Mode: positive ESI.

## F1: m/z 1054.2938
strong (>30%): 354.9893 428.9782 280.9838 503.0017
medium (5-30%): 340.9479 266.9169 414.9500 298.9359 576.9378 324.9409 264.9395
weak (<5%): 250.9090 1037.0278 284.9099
Reads as siloxane background ion. This scan alone may not settle the call. Elutes at 24.8 min.

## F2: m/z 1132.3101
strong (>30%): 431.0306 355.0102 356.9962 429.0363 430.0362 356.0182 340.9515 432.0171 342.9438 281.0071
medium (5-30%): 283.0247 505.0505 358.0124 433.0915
Reads as siloxane background ion. This scan alone may not settle the call. Elutes at 25.2 min.

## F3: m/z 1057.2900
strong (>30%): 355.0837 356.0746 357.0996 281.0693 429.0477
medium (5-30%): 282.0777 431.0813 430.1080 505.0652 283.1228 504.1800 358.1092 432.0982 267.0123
Reads as siloxane background ion. This scan alone may not settle the call. Elutes at 24.8 min.

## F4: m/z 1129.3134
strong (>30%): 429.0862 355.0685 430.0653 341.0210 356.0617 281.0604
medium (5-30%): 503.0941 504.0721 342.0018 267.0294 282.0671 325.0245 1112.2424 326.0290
Reads as siloxane background ion. This scan alone may not settle the call. Elutes at 25.2 min.

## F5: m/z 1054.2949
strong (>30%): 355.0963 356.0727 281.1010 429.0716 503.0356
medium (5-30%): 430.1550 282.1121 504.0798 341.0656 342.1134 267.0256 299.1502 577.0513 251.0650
Reads as siloxane background ion. This scan alone may not settle the call. Elutes at 25.0 min.

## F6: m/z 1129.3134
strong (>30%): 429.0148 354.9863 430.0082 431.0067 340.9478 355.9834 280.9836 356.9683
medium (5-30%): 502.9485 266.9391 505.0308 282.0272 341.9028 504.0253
Reads as siloxane background ion. This scan alone may not settle the call. Elutes at 25.2 min.

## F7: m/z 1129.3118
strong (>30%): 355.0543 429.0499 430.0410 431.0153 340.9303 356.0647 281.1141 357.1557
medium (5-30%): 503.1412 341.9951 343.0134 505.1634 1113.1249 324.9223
Reads as siloxane background ion. This scan alone may not settle the call. Elutes at 25.4 min.

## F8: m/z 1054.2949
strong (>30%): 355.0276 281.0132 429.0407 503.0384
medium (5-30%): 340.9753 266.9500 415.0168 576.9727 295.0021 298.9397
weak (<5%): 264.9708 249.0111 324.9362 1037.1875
Reads as siloxane background ion. This scan alone may not settle the call. Elutes at 25.0 min.

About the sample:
Sample origin: Homo sapiens
Mass spectrometer: LTQ Velos ETD
Study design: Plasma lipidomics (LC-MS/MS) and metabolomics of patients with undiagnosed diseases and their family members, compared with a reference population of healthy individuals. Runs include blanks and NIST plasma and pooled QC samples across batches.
Material: blood plasma
Method: LC-MS/MS lipidomics, positive mode
Clinical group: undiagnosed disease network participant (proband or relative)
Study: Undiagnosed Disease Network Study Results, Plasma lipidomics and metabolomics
